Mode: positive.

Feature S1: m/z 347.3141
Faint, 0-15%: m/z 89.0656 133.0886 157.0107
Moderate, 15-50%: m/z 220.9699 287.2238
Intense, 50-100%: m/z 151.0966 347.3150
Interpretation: Ion C20H43O4+, likely [M+H]+ of C20H42O4; structure open. This scan alone may not settle the call. (p = 0.84). Retention time: 2.8 min.
Peak assignments: 151.0966 C6H15O4+; 347.3150 C20H43O4+ precursor
Ranked candidates for C20H42O4 [M+H]+: 2-[2-(2-tetradecoxyethoxy)ethoxy]ethanol, CCCCCCCCCCCCCCOCCOCCOCCO: 0.42; 2-[2-(2-tetradecan-2-yloxyethoxy)ethoxy]ethanol, CCCCCCCCCCCCC(C)OCCOCCOCCO: 0.05; none of these: 0.53

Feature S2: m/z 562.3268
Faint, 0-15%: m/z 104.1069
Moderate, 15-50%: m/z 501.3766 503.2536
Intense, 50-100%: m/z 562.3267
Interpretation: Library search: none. Formula: undetermined. Losses from the precursor: C3H9N to 503.2536. Low-mass fragments fit 104.1069 C5H14NO+. Retention time: 2.5 min.

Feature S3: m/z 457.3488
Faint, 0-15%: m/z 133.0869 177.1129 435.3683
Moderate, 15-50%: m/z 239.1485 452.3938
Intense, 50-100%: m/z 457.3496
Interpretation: Ion C24H50NaO6+, likely [M+Na]+ of C24H50O6; structure open. Retention time: 2.6 min.

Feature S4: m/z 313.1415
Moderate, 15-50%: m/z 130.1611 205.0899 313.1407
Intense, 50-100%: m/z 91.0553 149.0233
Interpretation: [M+H]+ of C19H20O4; probably Benzyl butyl phthalate, CCCCOC(=O)c1ccccc1C(=O)OCc1ccccc1 or a near isomer. (p = 0.80). Retention time: 2.9 min.
Peak assignments: 91.0553 C7H7+; 149.0233 C8H5O3+; 313.1407 C19H21O4+ precursor
Ranked candidates for C19H20O4 [M+H]+: Benzyl butyl phthalate, CCCCOC(=O)c1ccccc1C(=O)OCc1ccccc1: 0.44; none of these: 0.56

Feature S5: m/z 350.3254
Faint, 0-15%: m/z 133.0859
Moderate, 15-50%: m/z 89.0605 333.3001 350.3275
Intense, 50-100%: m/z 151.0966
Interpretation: [M+NH4]+ of C19H40O4; probably 2-[2-(2-tridecoxyethoxy)ethoxy]ethanol, CCCCCCCCCCCCCOCCOCCOCCO or a near isomer. Likely class: Organooxygen compounds. (p = 0.72). Retention time: 2.3 min.
Peak assignments: 151.0966 C6H15O4+; 333.3001 C19H41O4+ loss of NH3; 350.3275 C19H44NO4+ precursor
Ranked candidates for C19H40O4 [M+NH4]+: 2-[2-(2-tridecoxyethoxy)ethoxy]ethanol, CCCCCCCCCCCCCOCCOCCOCCO: 0.72; none of these: 0.28

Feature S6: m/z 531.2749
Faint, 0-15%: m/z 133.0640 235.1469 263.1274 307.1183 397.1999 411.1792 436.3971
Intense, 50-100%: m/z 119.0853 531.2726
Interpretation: Ion formula probably C33H39O6+. This ion alone may not settle the call. (p = 0.66). Retention time: 2.7 min.
Peak assignments: 119.0853 C9H11+; 133.0640 C9H9O+; 235.1469 C18H19+; 263.1274 C15H19O4+; 307.1183 C16H19O6+; 397.1999 C24H29O5+; 411.1792 C24H27O6+; 531.2726 C33H39O6+ precursor

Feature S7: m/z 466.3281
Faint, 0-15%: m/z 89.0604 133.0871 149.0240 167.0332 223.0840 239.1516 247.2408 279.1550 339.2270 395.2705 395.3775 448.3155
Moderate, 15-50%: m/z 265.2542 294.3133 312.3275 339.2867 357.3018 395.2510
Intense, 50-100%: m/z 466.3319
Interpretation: Ion C23H49NO6P+, likely [M+H]+ of C23H48NO6P; structure open. This scan alone may not settle the call. (p = 0.85). Retention time: 3.0 min.
Peak assignments: 149.0240 C8H5O3+; 247.2408 C18H31+; 265.2542 C18H33O+; 294.3133 C20H40N+; 312.3275 C20H42NO+; 339.2270 C16H36O5P+; 339.2867 C21H39O3+; 395.2705 C23H40O3P+ loss of H9NO3; 448.3155 C23H47NO5P+ loss of H2O; 466.3319 C23H49NO6P+ precursor

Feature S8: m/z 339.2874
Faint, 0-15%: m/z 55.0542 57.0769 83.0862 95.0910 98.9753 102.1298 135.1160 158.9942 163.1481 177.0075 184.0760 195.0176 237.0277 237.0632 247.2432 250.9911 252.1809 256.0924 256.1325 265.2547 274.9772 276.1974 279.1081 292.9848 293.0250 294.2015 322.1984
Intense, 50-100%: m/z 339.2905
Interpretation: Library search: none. Formula: undetermined. Low-mass fragments fit 83.0862 C6H11+, 55.0542 C4H7+. Retention time: 2.9 min.

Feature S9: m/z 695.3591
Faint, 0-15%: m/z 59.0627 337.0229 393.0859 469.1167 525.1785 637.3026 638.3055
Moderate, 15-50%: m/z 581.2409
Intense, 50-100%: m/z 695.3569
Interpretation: Ion formula probably C35H57N2O8P2+. This ion alone may not settle the call. (p = 0.73). Retention time: 2.6 min.
Peak assignments: 469.1167 C21H27O8P2+; 525.1785 C25H35O8P2+; 581.2409 C29H43O8P2+; 637.3026 C33H51O8P2+ loss of C2H6N2; 695.3569 C35H57N2O8P2+ precursor

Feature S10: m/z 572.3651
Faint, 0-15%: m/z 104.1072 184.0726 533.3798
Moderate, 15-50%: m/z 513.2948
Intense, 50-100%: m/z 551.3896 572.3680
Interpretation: The ion is C28H56NNaO7P+. This scan alone may not settle the call. Retention time: 2.6 min.

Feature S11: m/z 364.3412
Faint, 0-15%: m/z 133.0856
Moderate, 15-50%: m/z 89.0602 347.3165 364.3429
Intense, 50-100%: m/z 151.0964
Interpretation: [M+NH4]+ of C20H42O4; probably 2-[2-(2-tetradecoxyethoxy)ethoxy]ethanol, CCCCCCCCCCCCCCOCCOCCOCCO or a near isomer. (p = 0.72). Retention time: 2.7 min.
Peak assignments: 151.0964 C6H15O4+; 347.3165 C20H43O4+ loss of NH3; 364.3429 C20H46NO4+ precursor
Ranked candidates for C20H42O4 [M+NH4]+: 2-[2-(2-tetradecoxyethoxy)ethoxy]ethanol, CCCCCCCCCCCCCCOCCOCCOCCO: 0.72; none of these: 0.28

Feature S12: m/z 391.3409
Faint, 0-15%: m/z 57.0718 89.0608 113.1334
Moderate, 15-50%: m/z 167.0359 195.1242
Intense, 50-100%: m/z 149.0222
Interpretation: Ion formula probably C22H47O5+. This scan alone may not settle the call. Retention time: 2.6 min.

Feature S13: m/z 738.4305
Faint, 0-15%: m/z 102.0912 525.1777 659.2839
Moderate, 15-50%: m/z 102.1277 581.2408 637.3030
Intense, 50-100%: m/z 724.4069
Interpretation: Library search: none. Tentative formulas, best first: C35H64NO15+, score 0.17. Low-mass fragments fit 102.1277 C6H16N+. Retention time: 2.7 min.

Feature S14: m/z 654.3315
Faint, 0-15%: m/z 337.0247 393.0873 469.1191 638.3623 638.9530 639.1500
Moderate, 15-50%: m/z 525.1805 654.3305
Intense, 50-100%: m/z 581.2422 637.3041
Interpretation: Tentatively CC(C)(C)c1ccc(OP2(=O)OCC3(CO2)COP(=O)(Oc2ccc(C(C)(C)C)cc2C(C)(C)C)OC3)c(C(C)(C)C)c1 (C33H50O8P2, [M+NH4]+). (p = 0.63). Retention time: 2.6 min.
Peak assignments: 393.0873 C15H23O8P2+; 469.1191 C21H27O8P2+; 525.1805 C25H35O8P2+; 581.2422 C29H43O8P2+ loss of C4H11N; 637.3041 C33H51O8P2+ loss of NH3; 654.3305 C33H54NO8P2+ precursor
Ranked candidates for C33H50O8P2 [M+NH4]+: CC(C)(C)c1ccc(OP2(=O)OCC3(CO2)COP(=O)(Oc2ccc(C(C)(C)C)cc2C(C)(C)C)OC3)c(C(C)(C)C)c1: 0.63; none of these: 0.37

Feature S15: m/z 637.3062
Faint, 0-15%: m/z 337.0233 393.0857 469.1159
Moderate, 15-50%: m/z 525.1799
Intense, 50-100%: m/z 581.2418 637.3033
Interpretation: Ion formula probably C33H51O8P2+. This ion alone may not settle the call. (p = 0.76). Retention time: 2.6 min.
Peak assignments: 393.0857 C15H23O8P2+; 469.1159 C21H27O8P2+; 525.1799 C25H35O8P2+; 581.2418 C29H43O8P2+ loss of C4H8; 637.3033 C33H51O8P2+ precursor

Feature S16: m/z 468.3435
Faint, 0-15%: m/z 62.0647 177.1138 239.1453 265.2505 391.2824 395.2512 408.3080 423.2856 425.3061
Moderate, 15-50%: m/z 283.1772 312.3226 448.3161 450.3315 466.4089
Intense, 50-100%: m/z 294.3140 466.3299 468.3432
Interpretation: The ion is C23H51NO6P+. This scan alone may not settle the call. Retention time: 3.0 min.

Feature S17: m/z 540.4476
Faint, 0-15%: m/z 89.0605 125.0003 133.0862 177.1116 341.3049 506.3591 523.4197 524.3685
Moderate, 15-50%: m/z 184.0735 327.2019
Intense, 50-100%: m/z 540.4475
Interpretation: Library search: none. Formula: undetermined. Losses from the precursor: NH3 to 523.4197. Low-mass fragments fit 89.0605 C4H9O2+. Retention time: 2.4 min.

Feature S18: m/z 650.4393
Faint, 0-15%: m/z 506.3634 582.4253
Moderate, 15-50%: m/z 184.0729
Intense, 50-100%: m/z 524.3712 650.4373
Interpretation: Probably PC 25:1;O, C33H64NO9P, as [M+H]+. (p = 0.85). Retention time: 2.4 min.
Peak assignments: 184.0729 C5H15NO4P+; 506.3634 C26H53NO6P+; 524.3712 C26H55NO7P+; 650.4373 C33H65NO9P+ precursor

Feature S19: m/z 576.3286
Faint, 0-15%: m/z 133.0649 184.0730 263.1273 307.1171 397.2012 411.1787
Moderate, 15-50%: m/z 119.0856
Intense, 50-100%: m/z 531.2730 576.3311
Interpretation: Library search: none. Tentative formulas, best first: C26H52NNaO9P+, score 0.15; C28H51NO9P+, score 0.09. Losses from the precursor: C2H7N to 531.2730. Low-mass fragments fit 119.0856 C9H11+. Retention time: 2.6 min.

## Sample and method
Organism: Mus musculus
Material: plasma
Time: 10 months
Treatment: maternal Western diet plus BPA
Project: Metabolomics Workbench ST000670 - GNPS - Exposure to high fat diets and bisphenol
